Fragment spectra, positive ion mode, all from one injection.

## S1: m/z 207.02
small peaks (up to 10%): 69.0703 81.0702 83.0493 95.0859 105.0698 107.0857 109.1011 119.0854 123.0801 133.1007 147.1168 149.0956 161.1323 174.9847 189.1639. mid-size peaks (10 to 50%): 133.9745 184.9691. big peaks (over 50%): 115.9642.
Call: Likely inorganic or metal-containing ion. RT = 4.8 min

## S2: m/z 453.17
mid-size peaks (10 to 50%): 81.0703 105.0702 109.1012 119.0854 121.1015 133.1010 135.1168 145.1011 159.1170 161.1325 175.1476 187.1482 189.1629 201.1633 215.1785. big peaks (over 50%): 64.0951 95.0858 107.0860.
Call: Fragments with one fitting formula: 161.1325 C12H17+, 159.1170 C12H15+, 145.1011 C11H13+, 135.1168 C10H15+, 133.1010 C10H13+, 119.0854 C9H11+, 109.1012 C8H13+, 107.0860 C8H11+, 105.0702 C8H9+, 95.0858 C7H11+, 81.0703 C6H9+. Formula: undetermined. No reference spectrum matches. RT = 4.8 min

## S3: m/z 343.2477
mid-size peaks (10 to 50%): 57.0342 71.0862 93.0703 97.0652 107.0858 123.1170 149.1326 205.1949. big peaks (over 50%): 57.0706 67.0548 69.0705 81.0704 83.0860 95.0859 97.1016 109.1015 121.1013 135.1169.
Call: Fragments with one fitting formula: 149.1326 C11H17+, 135.1169 C10H15+, 123.1170 C9H15+, 109.1015 C8H13+, 107.0858 C8H11+, 97.1016 C7H13+, 97.0652 C6H9O+, 95.0859 C7H11+, 93.0703 C7H9+, 83.0860 C6H11+, 81.0704 C6H9+. Formula: undetermined. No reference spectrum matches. RT = 4.8 min

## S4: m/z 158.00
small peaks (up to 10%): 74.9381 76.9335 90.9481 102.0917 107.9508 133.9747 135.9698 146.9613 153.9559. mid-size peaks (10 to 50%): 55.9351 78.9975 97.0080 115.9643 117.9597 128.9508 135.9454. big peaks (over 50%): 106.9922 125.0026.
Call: Likely inorganic or metal-containing ion. This scan alone may not settle the call. RT = 4.9 min

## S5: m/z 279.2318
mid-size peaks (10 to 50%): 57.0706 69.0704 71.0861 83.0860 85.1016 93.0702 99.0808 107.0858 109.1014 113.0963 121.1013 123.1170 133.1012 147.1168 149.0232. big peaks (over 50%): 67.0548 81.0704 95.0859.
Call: Fragments with one fitting formula: 147.1168 C11H15+, 133.1012 C10H13+, 123.1170 C9H15+, 113.0963 C7H13O+, 109.1014 C8H13+, 107.0858 C8H11+, 99.0808 C6H11O+, 95.0859 C7H11+, 93.0702 C7H9+, 85.1016 C6H13+, 83.0860 C6H11+, 81.0704 C6H9+, 69.0704 C5H9+. Formula: undetermined. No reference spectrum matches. RT = 4.9 min

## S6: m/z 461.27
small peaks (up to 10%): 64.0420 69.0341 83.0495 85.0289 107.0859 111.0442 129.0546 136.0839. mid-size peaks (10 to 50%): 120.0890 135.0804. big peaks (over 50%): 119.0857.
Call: Fragments with one fitting formula: 135.0804 C9H11O+, 119.0857 C9H11+, 107.0859 C8H11+. Formula: undetermined. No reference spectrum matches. RT = 4.9 min

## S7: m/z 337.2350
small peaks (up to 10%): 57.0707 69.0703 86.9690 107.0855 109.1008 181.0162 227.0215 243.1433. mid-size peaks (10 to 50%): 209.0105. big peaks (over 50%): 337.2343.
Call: Fragments with one fitting formula: 107.0855 C8H11+, 69.0703 C5H9+. Formula: undetermined. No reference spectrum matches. RT = 4.9 min

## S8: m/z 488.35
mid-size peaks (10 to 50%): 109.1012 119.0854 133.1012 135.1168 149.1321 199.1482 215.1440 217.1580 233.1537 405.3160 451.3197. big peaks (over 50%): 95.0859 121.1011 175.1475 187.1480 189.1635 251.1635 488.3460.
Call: Fragments with one fitting formula: 135.1168 C10H15+, 133.1012 C10H13+, 119.0854 C9H11+, 109.1012 C8H13+, 95.0859 C7H11+. Formula: undetermined. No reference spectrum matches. RT = 4.9 min

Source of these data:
Source: Euphorbiaceae
Instrument: Q-Exactive Plus
Preparation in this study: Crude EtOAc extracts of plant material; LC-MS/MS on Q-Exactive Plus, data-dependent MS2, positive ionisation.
Material: plant crude extract
Method: Q-Exactive Plus, ddMS2, positive mode
Setting: New Caledonia
Extract: ethyl acetate
Project: New Caledonian Euphorbiaceae part2
